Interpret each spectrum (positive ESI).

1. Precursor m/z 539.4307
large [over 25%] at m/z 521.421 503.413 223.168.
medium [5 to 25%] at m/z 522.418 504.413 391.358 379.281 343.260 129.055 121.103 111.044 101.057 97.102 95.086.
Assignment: Ion formula probably C32H59O6+. Retention 10.7 min.

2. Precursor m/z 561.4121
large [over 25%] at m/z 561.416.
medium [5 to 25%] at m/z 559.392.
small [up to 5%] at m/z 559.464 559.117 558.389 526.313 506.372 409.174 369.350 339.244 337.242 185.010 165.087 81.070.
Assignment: Ion formula probably C32H58NaO6+. This ion alone may not settle the call. Retention 10.6 min.

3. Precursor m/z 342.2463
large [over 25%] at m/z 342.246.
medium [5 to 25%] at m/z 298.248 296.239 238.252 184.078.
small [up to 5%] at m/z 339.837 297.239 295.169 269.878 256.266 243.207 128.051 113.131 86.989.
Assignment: Ion formula probably C19H36NO2S+. This scan alone may not settle the call. Retention 10.5 min.

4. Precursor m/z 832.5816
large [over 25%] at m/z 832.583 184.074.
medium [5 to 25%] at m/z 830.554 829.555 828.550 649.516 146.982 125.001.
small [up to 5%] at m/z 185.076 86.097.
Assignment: Probably PC 40:7, C48H82NO8P, as [M+H]+. This scan alone may not settle the call. Confidence 0.82. Retention 10.7 min.
Assigned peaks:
- 832.583 C48H83NO8P+ precursor
- 649.516 C36H74O7P+ loss of C12H9NO
- 184.074 C5H15NO4P+
- 86.097 C5H12N+

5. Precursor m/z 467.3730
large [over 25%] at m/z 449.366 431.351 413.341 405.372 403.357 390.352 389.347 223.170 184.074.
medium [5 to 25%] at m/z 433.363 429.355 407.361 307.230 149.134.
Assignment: Losses from the precursor: 2 H2O to 431.351, 3 H2O to 413.341, CH2O2 + H2O to 403.357. Retention 10.4 min.

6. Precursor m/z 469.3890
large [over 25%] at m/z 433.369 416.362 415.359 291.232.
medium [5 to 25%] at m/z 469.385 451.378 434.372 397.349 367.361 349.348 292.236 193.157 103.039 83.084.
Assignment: Ion formula probably C28H53O5+. This scan alone may not settle the call. Confidence 0.77. Retention 10.6 min.
Assigned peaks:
- 469.385 C28H53O5+ precursor
- 451.378 C28H51O4+ loss of H2O
- 433.369 C28H49O3+ loss of 2 H2O
- 415.359 C28H47O2+ loss of 3 H2O
- 103.039 C4H7O3+

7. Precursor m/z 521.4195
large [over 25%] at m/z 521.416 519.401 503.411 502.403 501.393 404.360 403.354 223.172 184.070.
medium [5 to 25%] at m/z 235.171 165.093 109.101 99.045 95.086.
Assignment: Small ions: 109.101 C8H13+, 99.045 C5H7O2+. Retention 10.7 min.

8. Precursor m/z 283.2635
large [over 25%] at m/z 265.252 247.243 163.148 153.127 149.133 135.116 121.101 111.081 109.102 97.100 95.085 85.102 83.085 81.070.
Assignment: Ion formula C18H35O2+; adduct and structure open. Confidence 1.00. Retention 10.8 min.
Assigned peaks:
- 265.252 C18H33O+ loss of H2O
- 153.127 C10H17O+ loss of C8H18O
- 149.133 C11H17+ loss of C7H18O2
- 135.116 C10H15+ loss of C8H20O2
- 121.101 C9H13+ loss of C9H22O2
- 111.081 C7H11O+ loss of C11H24O
- 109.102 C8H13+ loss of C10H22O2
- 95.085 C7H11+ loss of C11H24O2
- 85.102 C6H13+ loss of C12H22O2
- 83.085 C6H11+
- 81.070 C6H9+

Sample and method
Organism: Homo sapiens
Mass spectrometer: maXis 4G
Preparation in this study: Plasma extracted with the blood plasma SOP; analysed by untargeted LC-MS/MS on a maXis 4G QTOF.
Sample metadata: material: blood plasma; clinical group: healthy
Data set: Nobel twin study blood plasma
MassIVE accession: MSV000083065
